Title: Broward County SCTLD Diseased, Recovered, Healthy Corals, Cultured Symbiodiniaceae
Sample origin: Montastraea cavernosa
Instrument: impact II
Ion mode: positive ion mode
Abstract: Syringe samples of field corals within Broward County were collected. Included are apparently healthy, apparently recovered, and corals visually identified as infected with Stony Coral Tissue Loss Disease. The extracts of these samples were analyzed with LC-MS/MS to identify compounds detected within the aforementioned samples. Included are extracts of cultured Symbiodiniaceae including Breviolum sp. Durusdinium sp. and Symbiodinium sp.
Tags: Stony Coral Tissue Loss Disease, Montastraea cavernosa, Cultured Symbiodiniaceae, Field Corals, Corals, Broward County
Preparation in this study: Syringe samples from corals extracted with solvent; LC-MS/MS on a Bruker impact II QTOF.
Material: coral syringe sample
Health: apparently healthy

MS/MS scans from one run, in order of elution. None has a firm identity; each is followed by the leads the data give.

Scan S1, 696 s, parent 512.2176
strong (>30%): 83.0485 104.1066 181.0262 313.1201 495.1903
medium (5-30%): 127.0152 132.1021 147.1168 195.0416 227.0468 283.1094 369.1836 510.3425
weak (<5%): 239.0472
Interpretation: Precursor loses NH3 to 495.1903. Small ions: 147.1168 C11H15+, 132.1021 C6H14NO2+, 104.1066 C5H14NO+. Ranked ion formulas (unconfirmed): C21H40NO9P2+ (score 0.78, explains 90%). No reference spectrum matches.

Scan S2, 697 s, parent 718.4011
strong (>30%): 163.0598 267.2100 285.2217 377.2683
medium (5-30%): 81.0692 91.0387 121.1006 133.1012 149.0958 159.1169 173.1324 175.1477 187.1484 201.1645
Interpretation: Small ions: 173.1324 C13H17+, 159.1169 C12H15+, 149.0958 C10H13O+, 133.1012 C10H13+, 121.1006 C9H13+, 91.0387 C3H7O3+, 81.0692 C6H9+. Ranked ion formulas (unconfirmed): C35H60NO14+ (score 0.61, explains 95%). The first would be C35H56O14 as [M+NH4]+. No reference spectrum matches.

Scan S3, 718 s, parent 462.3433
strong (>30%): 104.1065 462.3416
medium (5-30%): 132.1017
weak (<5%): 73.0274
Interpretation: Tentatively LDGCC 14:0, CCCCCCCCCCCCCC(=O)OCC(O)COC(OCC[N+](C)(C)C)C(=O)[O-] or a related isomer (C24H47NO7, [M+H]+). Confidence 0.63.
Ranked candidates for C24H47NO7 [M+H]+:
LDGCC 14:0, CCCCCCCCCCCCCC(=O)OCC(O)COC(OCC[N+](C)(C)C)C(=O)[O-], p=0.63
none of these, p=0.37

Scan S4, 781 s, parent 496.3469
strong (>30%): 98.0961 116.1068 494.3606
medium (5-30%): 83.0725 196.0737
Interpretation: Small ions: 116.1068 C6H14NO+, 98.0961 C6H12N+. Formula: undetermined. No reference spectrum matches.

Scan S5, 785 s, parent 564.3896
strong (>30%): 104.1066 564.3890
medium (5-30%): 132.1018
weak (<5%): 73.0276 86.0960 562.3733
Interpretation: Small ions: 132.1018 C6H14NO2+, 104.1066 C5H14NO+. Ranked ion formulas (unconfirmed): C32H54NO7+ (score 0.88, explains 100%). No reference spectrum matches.

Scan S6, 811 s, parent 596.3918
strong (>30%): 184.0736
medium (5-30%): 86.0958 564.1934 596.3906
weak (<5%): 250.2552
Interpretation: Best ion formula, uncertain: C29H59NO9P+. Likely class: Glycerophospholipids. Confidence 0.54.

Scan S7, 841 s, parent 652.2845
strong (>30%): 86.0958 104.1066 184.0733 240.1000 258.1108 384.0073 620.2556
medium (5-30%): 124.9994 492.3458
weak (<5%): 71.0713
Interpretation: Precursor loses CH4O to 620.2556. Small ions: 104.1066 C5H14NO+, 86.0958 C5H12N+. Ranked ion formulas (unconfirmed): C30H48NNaO11P+ (score 0.53, explains 98%). The first would be C30H48NO11P as [M+Na]+. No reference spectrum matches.

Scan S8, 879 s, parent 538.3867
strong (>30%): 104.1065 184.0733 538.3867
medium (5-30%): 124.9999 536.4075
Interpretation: Tentatively the lipid LPC 19:0 (C27H56NO7P, [M+H]+). Confidence 0.55.

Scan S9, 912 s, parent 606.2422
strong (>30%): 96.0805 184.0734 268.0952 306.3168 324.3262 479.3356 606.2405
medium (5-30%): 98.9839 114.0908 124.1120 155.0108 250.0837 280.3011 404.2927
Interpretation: Small ions: 124.1120 C8H14N+, 96.0805 C6H10N+. Formula: undetermined. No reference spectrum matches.

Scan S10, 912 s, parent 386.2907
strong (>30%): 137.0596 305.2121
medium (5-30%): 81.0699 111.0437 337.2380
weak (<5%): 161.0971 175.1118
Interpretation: Best ion formula, uncertain: C21H40NO5+. Confidence 0.64.
Ranked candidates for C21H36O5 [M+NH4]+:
CCOC1(CCCCCCCCCCCCC(=O)O)OC(=O)C(C)=C1C, p=0.15
COC(=O)CCCCCCCCCCCCC1(OC)OC(=O)C(C)=C1C (in silico), p=0.09
CCOC(=O)CCCCCCCCCCCCC1(O)OC(=O)C(C)=C1C, p=0.05
none of these, p=0.71

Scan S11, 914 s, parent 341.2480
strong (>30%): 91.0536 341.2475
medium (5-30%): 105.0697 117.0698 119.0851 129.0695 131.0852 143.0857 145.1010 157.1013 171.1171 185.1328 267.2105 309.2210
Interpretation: Precursor loses CH4O to 309.2210. Tentatively the lipid FA 22:6;O methyl ester (C23H34O3, [M+H-H2O]+). Confidence 0.56.

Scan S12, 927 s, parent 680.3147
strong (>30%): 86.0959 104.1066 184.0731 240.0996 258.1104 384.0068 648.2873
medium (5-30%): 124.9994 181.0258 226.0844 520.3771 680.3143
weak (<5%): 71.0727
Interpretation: Precursor loses CH4O to 648.2873. Small ions: 104.1066 C5H14NO+, 86.0959 C5H12N+. Formula: undetermined. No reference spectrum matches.

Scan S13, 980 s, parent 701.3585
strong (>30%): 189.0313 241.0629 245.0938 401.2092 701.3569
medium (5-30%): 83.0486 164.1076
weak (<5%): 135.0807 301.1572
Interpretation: Best ion formula, uncertain: C35H59O10P2+. Confidence 0.75.

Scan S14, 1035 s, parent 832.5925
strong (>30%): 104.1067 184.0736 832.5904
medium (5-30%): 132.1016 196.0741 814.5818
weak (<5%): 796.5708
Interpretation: Precursor loses H2O to 814.5818. Small ions: 132.1016 C6H14NO2+, 104.1067 C5H14NO+. Formula: undetermined. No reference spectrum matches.

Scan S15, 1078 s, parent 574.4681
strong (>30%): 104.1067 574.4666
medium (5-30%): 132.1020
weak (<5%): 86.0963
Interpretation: Tentatively CCCCCCCCCCCCCCCCCCCCCC(=O)OCC(O)COC(OCC[N+](C)(C)C)C(=O)[O-] or a related isomer (C32H63NO7, [M+H]+). Likely class: Organonitrogen compounds. Confidence 0.53.
Ranked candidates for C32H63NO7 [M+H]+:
CCCCCCCCCCCCCCCCCCCCCC(=O)OCC(O)COC(OCC[N+](C)(C)C)C(=O)[O-], p=0.53
none of these, p=0.47

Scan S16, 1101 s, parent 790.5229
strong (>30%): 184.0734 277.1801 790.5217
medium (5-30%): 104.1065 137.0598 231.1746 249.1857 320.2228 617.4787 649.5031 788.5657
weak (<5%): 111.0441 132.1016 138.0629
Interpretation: Small ions: 137.0598 C8H9O2+, 104.1065 C5H14NO+. Formula: undetermined. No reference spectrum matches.

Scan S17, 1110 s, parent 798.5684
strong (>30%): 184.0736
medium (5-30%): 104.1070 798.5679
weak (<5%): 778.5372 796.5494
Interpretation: Probably PC 36:4;O, C44H80NO9P, as [M+H]+. This scan alone may not settle the call. Confidence 0.73.

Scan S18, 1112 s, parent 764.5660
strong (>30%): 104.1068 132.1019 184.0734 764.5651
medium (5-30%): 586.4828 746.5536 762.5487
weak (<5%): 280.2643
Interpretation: Precursor loses H2O to 746.5536. Small ions: 132.1019 C6H14NO2+, 104.1068 C5H14NO+. Formula: undetermined. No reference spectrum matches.

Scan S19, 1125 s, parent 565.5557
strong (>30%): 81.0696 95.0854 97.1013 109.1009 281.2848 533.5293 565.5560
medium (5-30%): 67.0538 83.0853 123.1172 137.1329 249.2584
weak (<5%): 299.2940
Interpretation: Precursor loses CH4O to 533.5293. Best ion formula, uncertain: C37H73O3+. Confidence 0.60.

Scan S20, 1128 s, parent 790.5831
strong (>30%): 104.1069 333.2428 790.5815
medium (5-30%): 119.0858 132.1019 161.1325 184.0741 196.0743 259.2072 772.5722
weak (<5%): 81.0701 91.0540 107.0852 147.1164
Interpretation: Precursor loses H2O to 772.5722. Small ions: 161.1325 C12H17+, 132.1019 C6H14NO2+, 119.0858 C9H11+, 104.1069 C5H14NO+. Formula: undetermined. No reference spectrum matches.

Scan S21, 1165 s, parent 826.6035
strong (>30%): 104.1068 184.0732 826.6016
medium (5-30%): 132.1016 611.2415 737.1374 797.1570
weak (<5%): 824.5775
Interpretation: Small ions: 132.1016 C6H14NO2+, 104.1068 C5H14NO+. Formula: undetermined. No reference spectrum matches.

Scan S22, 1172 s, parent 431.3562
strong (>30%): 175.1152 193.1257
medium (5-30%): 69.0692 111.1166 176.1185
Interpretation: Small ions: 111.1166 C8H15+, 69.0692 C5H9+. Ranked ion formulas (unconfirmed): C25H51O3S+ (score 0.31, explains 100%). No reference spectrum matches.

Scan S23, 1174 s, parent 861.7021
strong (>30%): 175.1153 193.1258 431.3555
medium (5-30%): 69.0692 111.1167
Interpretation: Small ions: 111.1167 C8H15+, 69.0692 C5H9+. Formula: undetermined. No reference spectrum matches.

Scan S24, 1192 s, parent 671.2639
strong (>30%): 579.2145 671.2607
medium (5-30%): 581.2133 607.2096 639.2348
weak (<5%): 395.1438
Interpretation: Precursor loses CH4O to 639.2348. Ranked ion formulas (unconfirmed): C42H39O8+ (score 0.44, explains 100%). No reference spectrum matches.

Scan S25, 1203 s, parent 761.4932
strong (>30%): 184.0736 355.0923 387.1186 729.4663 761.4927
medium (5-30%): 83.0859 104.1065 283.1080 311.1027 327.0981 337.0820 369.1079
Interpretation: Precursor loses CH4O to 729.4663. Small ions: 104.1065 C5H14NO+, 83.0859 C6H11+. Formula: undetermined. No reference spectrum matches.

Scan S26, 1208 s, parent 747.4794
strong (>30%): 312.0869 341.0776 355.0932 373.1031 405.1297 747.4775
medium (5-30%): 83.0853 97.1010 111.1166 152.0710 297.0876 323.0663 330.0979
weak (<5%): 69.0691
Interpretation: Small ions: 152.0710 C8H10NO2+, 111.1166 C8H15+, 97.1010 C7H13+, 83.0853 C6H11+, 69.0691 C5H9+. Ranked ion formulas (unconfirmed): C41H67N2O10+ (score 0.26, explains 100%). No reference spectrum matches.

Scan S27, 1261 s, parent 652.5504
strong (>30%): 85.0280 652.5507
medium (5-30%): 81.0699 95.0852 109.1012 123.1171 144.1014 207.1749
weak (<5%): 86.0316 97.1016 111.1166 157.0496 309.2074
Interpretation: Small ions: 123.1171 C9H15+, 109.1012 C8H13+, 97.1016 C7H13+, 95.0852 C7H11+, 85.0280 C4H5O2+, 81.0699 C6H9+. Ranked ion formulas (unconfirmed): C39H74NO6+ (score 0.82, explains 95%). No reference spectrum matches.

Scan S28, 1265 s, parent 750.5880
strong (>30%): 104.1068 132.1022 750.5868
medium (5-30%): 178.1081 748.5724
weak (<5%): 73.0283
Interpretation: Ion C44H80NO8+, likely [M+H]+ of C44H79NO8; structure open. Likely class: Glycerolipids. Confidence 0.84.

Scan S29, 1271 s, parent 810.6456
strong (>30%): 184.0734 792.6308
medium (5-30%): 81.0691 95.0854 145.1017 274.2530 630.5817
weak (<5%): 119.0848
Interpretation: Precursor loses H2O to 792.6308, C6H12O6 to 630.5817. Small ions: 95.0854 C7H11+, 81.0691 C6H9+. Formula: undetermined. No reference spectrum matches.
